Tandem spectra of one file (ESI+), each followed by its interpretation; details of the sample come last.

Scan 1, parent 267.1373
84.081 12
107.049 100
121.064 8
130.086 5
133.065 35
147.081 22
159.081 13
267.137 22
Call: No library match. No formula scored well. Low-mass fragments fit 121.064 C8H9O+, 107.049 C7H7O+, 84.081 C5H10N+. It comes off at 3.7 min.

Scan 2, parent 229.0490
115.068 5
157.065 25 C11H9O+ (C2O3 lost)
182.096 13
185.060 12 C12H9O2+ (CO2 lost)
229.050 100 C13H9O4+ (precursor)
Call: [M+H]+ of C13H8O4; a weak lead is Urolithin, O=c1oc2cc(O)ccc2c2ccc(O)cc12 or something close to it. It comes off at 3.7 min.
Structure candidates for C13H8O4 [M+H]+, most likely first: Urolithin, O=c1oc2cc(O)ccc2c2ccc(O)cc12 0.41 | benzo[f][1]benzofuran-2-yl hydrogen carbonate, O=C(O)Oc1cc2cc3ccccc3cc2o1 0.04 | not listed 0.55

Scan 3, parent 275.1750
83.086 7 C6H11+
108.081 9 C7H10N+
126.091 12 C7H12NO+
147.117 6 C11H15+
150.091 100 C9H12NO+
233.164 3
275.175 20 C16H23N2O2+ (precursor)
Call: Ion C16H23N2O2+, likely [M+H]+ of C16H22N2O2; structure open. It comes off at 3.7 min.

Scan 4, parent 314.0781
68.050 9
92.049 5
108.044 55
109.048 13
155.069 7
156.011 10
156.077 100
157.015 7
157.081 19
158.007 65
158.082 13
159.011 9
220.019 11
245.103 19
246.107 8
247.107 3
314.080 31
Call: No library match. No formula scored well. Low-mass fragments fit 156.077 C6H10N3O2+, 108.044 C6H6NO+, 92.049 C6H6N+, 68.050 C4H6N+. It comes off at 3.6 min.

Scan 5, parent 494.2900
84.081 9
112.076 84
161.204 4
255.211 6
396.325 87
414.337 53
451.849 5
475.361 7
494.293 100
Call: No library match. No formula scored well. Low-mass fragments fit 112.076 C6H10NO+, 84.081 C5H10N+. It comes off at 3.6 min.

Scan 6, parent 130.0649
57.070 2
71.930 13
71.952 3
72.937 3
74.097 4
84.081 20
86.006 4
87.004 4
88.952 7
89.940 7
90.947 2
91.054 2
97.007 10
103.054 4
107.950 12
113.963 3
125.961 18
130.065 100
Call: The ion is C9H8N+. A better scan would help confirm this. It comes off at 3.6 min.

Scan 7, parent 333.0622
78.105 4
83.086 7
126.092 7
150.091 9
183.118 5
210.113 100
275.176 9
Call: Best ion formula, uncertain: C12H14N4NaO4S+. It comes off at 3.7 min.

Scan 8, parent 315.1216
102.009 4
107.049 57 C7H7O+
121.065 8 C8H9O+
123.044 16 C7H7O2+
133.065 26 C9H9O+
149.060 100 C9H9O2+
157.153 5
165.055 6 C9H9O3+
185.071 5
194.991 5
218.794 5
279.102 21 C18H15O3+ (2 H2O lost)
297.111 20 C18H17O4+ (H2O lost)
299.850 5
315.121 7 C18H19O5+ (precursor)
Call: Ion C18H19O5+, likely [M+H]+ of C18H18O5; structure open. Class: Furanoid lignans. It comes off at 3.6 min.
Structure candidates for C18H18O5 [M+H]+, most likely first: 4-Hydroxyenterolactone, O=C1OCC(Cc2cccc(O)c2)C1Cc1ccc(O)c(O)c1 0.23 | 4'-Hydroxyenterolactone, O=C1OCC(Cc2ccc(O)c(O)c2)C1Cc1cccc(O)c1 0.20 | 5-Hydroxyenterolactone, O=C1OCC(Cc2cccc(O)c2)C1Cc1cc(O)cc(O)c1 0.06 | 2'-Hydroxyenterolactone, O=C1OCC(Cc2cccc(O)c2O)C1Cc1cccc(O)c1 0.05 | not listed 0.46

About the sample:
Sample origin: Homo sapiens
MS platform: Q Exactive
Sample: material: stool; treatment: sleep restriction/sleep loss; extract: ethanol-water (9:1); time: visit 1; method: C18 reverse phase, positive mode, Q Exactive
Data set: ONR Primary - Stool
MassIVE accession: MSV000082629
